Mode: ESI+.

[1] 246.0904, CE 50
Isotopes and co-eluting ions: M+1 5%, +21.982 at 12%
STRONG [50-100%]: 60.081 [C3H10N+]; 82.029 [C4H4NO+]; 205.932; 246.091 [C9H16N3O3S+ precursor] | MEDIUM [15-50%]: 222.968
ID: Ion formula C9H16N3O3S+; adduct and structure open. Likely class: Carboxylic acids and derivatives. A better scan would help confirm this. RT = 4.5 min.
Structure candidates for C9H15N3O3S [M+H]+, most likely first: C[N+](C)(C)C(CC1NC(=S)NC1=O)C(=O)[O-] (in silico) 7% | C[N+](C)(C)C(C(=O)[O-])C(O)c1c[nH]c(=S)[nH]1 5% | something else 88%

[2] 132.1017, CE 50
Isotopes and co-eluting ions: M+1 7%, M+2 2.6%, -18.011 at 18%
STRONG [50-100%]: 86.096 [C5H12N+] | WEAK [0-15%]: 44.049 [C2H6N+]; 107.887; 132.102 [C6H14NO2+ precursor]
ID: Likely formula C6H13NO2 ([M+H]+, ion C6H14NO2+). Likely class: Carboxylic acids and derivatives. RT = 4.4 min.
Structure candidates for C6H13NO2 [M+H]+, most likely first: Isoleucine, CCC(C)C(N)C(=O)O 30% | Leucine, CC(C)CC(N)C(=O)O 4% | something else 66%

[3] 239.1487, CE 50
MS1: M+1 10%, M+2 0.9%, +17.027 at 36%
STRONG [50-100%]: 89.060 [C4H9O2+] | WEAK [0-15%]: 109.856; 134.955; 204.215
ID: [M+H]+ of C10H22O6; best candidate, uncertain: pentaethylene glycol, OCCOCCOCCOCCOCCO. RT = 4.4 min.
Structure candidates for C10H22O6 [M+H]+, most likely first: pentaethylene glycol, OCCOCCOCCOCCOCCO 52% | something else 48%

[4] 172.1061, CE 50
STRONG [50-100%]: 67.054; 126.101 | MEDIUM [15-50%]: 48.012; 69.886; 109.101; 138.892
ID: Mass differences fit CH2O2 to 126.101. No formula scored well. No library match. The spectrum may be mixed. RT = 4.4 min

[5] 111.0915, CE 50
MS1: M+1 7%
STRONG [50-100%]: 111.092 [C6H11N2+ precursor] | MEDIUM [15-50%]: 70.065 [C4H8N+] | WEAK [0-15%]: 82.052
ID: Ion formula C6H11N2+; adduct and structure open. A better scan would help confirm this. RT = 4.4 min

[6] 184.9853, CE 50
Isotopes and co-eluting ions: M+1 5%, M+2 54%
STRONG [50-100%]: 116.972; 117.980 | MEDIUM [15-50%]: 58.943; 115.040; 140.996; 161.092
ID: Reads as inorganic or metal-containing ion. RT = 4.4 min

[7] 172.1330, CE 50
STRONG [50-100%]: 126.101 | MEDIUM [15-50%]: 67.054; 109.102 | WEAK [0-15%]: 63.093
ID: Ion formula C9H18NO2+; adduct and structure open. Much of the strong signal is not assigned to this ion. The spectrum may be mixed. RT = 4.5 min

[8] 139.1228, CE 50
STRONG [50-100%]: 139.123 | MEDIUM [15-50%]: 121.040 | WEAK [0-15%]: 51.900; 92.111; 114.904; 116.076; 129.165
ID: Ion formula C8H15N2+; adduct and structure open. A better scan would help confirm this. The spectrum may be mixed. RT = 4.4 min

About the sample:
Mass spectrometer: Thermo Orbitrap Exploris 240
Sample: run type: pooled QC; material: Red blood cells; chromatography: HILIC; Atlantis Premier BEH Z-HILIC (100 x 2.1mm, 1.7um)
Project: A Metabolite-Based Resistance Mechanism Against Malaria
